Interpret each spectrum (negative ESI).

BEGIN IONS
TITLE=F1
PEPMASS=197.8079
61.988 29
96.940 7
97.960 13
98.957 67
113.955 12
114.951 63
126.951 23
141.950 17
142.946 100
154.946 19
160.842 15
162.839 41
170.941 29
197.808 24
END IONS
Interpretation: Likely inorganic or metal-containing ion.

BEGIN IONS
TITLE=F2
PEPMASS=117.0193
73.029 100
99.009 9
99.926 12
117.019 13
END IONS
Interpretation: Likely Succinic acid, O=C(O)CCC(=O)O (C4H6O4, [M-H]-).
Structure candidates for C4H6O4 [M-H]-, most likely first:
- Succinic acid, O=C(O)CCC(=O)O: 74%
- other: 26%
Peaks:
- 117.019 C4H5O4- precursor
- 99.009 C4H3O3- loss of H2O
- 73.029 C3H5O2- loss of CO2

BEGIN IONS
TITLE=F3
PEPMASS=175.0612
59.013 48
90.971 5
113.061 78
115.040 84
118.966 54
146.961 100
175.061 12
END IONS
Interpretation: Ion formula C7H11O5-; adduct and structure open.
Peaks:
- 175.061 C7H11O5- precursor
- 115.040 C5H7O3- loss of C2H4O2
- 113.061 C6H9O2- loss of CH2O3
- 59.013 C2H3O2-

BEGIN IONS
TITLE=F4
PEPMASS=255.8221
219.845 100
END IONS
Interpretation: Likely inorganic or metal-containing ion.

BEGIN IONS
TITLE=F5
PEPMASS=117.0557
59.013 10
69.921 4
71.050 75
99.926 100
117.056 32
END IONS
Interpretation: Ion formula C5H9O3-; adduct and structure open.

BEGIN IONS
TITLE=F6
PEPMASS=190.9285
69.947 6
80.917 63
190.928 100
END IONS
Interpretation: Likely inorganic or metal-containing ion.

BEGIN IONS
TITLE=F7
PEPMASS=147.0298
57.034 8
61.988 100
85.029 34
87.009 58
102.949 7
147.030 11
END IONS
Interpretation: Ion formula probably C5H7O5-. This spectrum alone may not be enough to confirm it.

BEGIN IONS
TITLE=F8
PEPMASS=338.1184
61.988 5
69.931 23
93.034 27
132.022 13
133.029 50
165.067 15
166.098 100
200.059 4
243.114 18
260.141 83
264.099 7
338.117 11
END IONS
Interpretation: Tentatively CC1(C)SC(CNC(=O)C(N)c2ccc(O)cc2)NC1C(=O)O (C15H21N3O4S, [M-H]-).
Structure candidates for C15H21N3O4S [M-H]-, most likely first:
- CC1(C)SC(CNC(=O)C(N)c2ccc(O)cc2)NC1C(=O)O: 51%
- other: 49%
Peaks:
- 338.117 C15H20N3O4S- precursor
- 264.099 C12H14N3O4- loss of C3H6S
- 260.141 C14H18N3O2- loss of CH2O2S
- 243.114 C14H15N2O2- loss of CH5NO2S
- 166.098 C8H12N3O-
- 165.067 C8H9N2O2-
- 133.029 C8H5O2-
- 93.034 C6H5O-

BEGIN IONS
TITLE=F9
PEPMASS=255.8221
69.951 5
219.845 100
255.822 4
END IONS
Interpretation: Likely inorganic or metal-containing ion.

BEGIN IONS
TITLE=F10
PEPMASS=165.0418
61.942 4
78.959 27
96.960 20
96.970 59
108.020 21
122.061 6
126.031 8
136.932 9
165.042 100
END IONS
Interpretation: Ion formula C6H5N4O2-; adduct and structure open.

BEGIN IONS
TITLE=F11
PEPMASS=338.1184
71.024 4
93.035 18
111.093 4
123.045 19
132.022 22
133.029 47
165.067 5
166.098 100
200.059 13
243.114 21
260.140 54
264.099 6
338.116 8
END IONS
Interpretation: Tentatively CC1(C)SC(CNC(=O)C(N)c2ccc(O)cc2)NC1C(=O)O (C15H21N3O4S, [M-H]-).
Structure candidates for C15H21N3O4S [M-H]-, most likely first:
- CC1(C)SC(CNC(=O)C(N)c2ccc(O)cc2)NC1C(=O)O: 53%
- other: 47%
Peaks:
- 338.116 C15H20N3O4S- precursor
- 264.099 C12H14N3O4- loss of C3H6S
- 260.140 C14H18N3O2- loss of CH2O2S
- 243.114 C14H15N2O2- loss of CH5NO2S
- 200.059 C11H8N2O2-•
- 166.098 C8H12N3O-
- 165.067 C8H9N2O2-
- 133.029 C8H5O2-
- 123.045 C7H7O2-
- 111.093 C6H11N2-
- 93.035 C6H5O-
- 71.024 C2H3N2O-

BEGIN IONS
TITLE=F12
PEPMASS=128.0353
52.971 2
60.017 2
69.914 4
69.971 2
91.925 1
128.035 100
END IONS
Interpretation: Ion formula C5H6NO3-; adduct and structure open.

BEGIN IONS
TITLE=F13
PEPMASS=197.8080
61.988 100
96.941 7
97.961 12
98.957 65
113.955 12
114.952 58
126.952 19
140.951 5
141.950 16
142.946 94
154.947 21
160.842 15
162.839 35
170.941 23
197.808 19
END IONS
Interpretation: Likely inorganic or metal-containing ion.

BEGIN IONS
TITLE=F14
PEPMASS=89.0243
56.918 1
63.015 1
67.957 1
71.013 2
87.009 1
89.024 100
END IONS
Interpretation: Tentatively Dihydroxyacetone, O=C(CO)CO or a related isomer (C3H6O3, [M-H]-).

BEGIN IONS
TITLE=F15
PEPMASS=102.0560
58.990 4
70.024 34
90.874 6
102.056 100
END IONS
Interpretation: Ion formula C4H8NO2-; adduct and structure open.

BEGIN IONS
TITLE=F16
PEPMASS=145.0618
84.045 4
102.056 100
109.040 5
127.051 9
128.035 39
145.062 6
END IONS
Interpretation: Likely Glutamine, NC(=O)CCC(N)C(=O)O (C5H10N2O3, [M-H]-). Likely class: Carboxylic acids and derivatives.
Structure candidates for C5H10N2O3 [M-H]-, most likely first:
- Glutamine, NC(=O)CCC(N)C(=O)O: 83%
- other: 17%
Peaks:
- 145.062 C5H9N2O3- precursor
- 128.035 C5H6NO3- loss of NH3
- 127.051 C5H7N2O2- loss of H2O
- 109.040 C5H5N2O- loss of 2 H2O
- 102.056 C4H8NO2- loss of HNCO
- 84.045 C4H6NO- loss of CH3NO2

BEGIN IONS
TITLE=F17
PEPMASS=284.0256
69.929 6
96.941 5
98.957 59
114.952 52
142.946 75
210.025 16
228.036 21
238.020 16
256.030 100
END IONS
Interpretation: Neutral losses: CO to 256.030, CH2O2 to 238.020, C2H2O3 to 210.025.

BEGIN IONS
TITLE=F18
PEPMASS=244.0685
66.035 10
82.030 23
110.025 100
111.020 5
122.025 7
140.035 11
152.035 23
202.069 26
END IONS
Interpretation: No confident match or formula.

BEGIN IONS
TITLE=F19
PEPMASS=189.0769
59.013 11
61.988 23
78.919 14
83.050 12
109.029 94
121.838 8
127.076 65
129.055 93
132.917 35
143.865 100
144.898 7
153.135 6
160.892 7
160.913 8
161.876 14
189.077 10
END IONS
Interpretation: Ion formula C8H13O5-; adduct and structure open.
Peaks:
- 189.077 C8H13O5- precursor
- 129.055 C6H9O3- loss of C2H4O2
- 127.076 C7H11O2- loss of CH2O3
- 109.029 C6H5O2- loss of C2H8O3
- 83.050 C5H7O-
- 59.013 C2H3O2-
